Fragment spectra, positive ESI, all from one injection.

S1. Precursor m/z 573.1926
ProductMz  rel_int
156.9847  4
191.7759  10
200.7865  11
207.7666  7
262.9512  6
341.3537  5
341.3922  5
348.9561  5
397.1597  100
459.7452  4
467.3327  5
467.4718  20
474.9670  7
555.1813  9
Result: Mass differences fit C6H8O6 to 397.1597. Formula candidates: C24H33N2O14+ (31% of fragment height). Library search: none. Eluted at 2.3 min.

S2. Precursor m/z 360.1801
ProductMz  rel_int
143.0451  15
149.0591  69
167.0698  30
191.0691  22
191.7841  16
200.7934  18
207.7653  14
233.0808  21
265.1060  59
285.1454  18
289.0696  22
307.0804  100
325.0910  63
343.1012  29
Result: Best ion formula, uncertain: C20H26NO5+. Some main peaks are unassigned, so the spectrum may be mixed. Eluted at 4.7 min.

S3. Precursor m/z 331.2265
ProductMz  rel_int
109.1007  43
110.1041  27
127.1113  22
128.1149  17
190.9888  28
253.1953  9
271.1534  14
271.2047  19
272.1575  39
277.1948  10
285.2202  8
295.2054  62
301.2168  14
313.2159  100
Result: Ion C21H31O3+, likely [M+H]+ of C21H30O3; structure open. Likely class: Steroids and steroid derivatives. Estimated probability 0.82. Eluted at 6.9 min.
Peak formulas, by exact mass: 313.2159: C21H29O2+ loss of H2O; 295.2054: C21H27O+ loss of 2 H2O; 285.2202: C20H29O+ loss of CH2O2; 277.1948: C21H25+ loss of 3 H2O; 271.2047: C19H27O+ loss of C2H4O2; 253.1953: C19H25+ loss of C2H6O3; 127.1113: C8H15O+; 109.1007: C8H13+
Possible structures (probability): CC(=O)C1(O)CCC2C3CCC4CC(O)CCC4(C)C3C(=O)CC21C as [M+H-H2O]+ (0.11); Alfadolone, CC12CC(=O)C3C(CCC4CC(O)CCC43C)C1CCC2C(=O)CO as [M+H-H2O]+ (0.08); hydroxyprogesterone, CC(=O)C1(O)CCC2C3CCC4=CC(=O)CCC4(C)C3CCC21C as [M+H]+ (0.04); none of these (0.77)

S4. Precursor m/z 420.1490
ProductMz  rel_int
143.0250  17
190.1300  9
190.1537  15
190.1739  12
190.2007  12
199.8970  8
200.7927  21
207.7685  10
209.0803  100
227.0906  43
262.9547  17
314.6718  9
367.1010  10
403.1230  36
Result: Ion C17H26NO11+, likely [M+NH4]+ of C17H22O11; structure open. Estimated probability 0.72. Eluted at 3.9 min.
Peak formulas, by exact mass: 403.1230: C17H23O11+ loss of NH3; 367.1010: C17H19O9+ loss of 2 H2O + NH3; 227.0906: C11H15O5+ loss of C6H11NO6; 209.0803: C11H13O4+

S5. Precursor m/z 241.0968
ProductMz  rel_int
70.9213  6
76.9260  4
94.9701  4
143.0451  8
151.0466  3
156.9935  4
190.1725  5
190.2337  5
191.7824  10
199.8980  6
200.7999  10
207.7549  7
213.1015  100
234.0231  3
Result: Best ion formula, uncertain: C14H13N2O2+. Estimated probability 0.81. Eluted at 5.2 min.
Peak formulas, by exact mass: 213.1015: C13H13N2O+ loss of CO

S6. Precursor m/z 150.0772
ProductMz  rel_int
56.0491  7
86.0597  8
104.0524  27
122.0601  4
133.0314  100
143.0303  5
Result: Best ion formula, uncertain: C6H8N5+. Some main peaks are unassigned, so the spectrum may be mixed. Eluted at 1.0 min.

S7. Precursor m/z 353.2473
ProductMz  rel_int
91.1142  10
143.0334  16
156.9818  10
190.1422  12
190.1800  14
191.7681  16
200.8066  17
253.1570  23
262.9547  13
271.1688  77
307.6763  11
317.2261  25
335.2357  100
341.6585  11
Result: The ion is C24H33O2+. Estimated probability 0.95. Eluted at 8.9 min.
Peak formulas, by exact mass: 335.2357: C24H31O+ loss of H2O; 317.2261: C24H29+ loss of 2 H2O; 271.1688: C18H23O2+ loss of C6H10
Possible structures for C24H34O3 [M+H-H2O]+ (probability): 3-oxochola-4,6-dien-24-oate, CC(CCC(=O)O)C1CCC2C3C=CC4=CC(=O)CCC4(C)C3CCC12C (0.30); none of these (0.70)

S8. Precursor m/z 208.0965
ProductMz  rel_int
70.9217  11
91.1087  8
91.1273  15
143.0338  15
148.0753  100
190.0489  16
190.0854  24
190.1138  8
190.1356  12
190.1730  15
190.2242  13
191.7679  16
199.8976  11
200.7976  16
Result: Ion C11H14NO3+, likely [M+H]+ of C11H13NO3; structure open. Some main peaks are unassigned, so the spectrum may be mixed. Eluted at 5.8 min.

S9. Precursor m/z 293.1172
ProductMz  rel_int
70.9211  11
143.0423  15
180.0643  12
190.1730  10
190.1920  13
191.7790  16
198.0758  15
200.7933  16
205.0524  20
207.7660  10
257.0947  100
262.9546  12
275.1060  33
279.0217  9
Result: Ion C19H17O3+, likely [M+H]+ of C19H16O3; structure open. Some main peaks are unassigned, so the spectrum may be mixed. Eluted at 4.9 min.

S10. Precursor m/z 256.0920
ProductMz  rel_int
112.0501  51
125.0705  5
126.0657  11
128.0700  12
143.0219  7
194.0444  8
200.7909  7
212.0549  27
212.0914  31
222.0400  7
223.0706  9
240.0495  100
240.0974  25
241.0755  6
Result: No confident formula. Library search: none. Eluted at 1.3 min.

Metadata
Source: Homo sapiens
MS platform: LTQ Orbitrap
Study design: Postprandial urine metabolomics in a randomized, single-blinded, two-arm trial of bilberry (Vaccinium myrtillus) and blueberry (Vaccinium corymbosum) supplements. Urine was collected at baseline and several times after intake to follow metabolite kinetics. The data were used to test feature-based molecular networking with nutrition-specific spectral libraries.
Material: urine
Treatment: bilberry (Vaccinium myrtillus) supplement
Method: positive ionization, DDA, LTQ Orbitrap
Time: 240 min
Data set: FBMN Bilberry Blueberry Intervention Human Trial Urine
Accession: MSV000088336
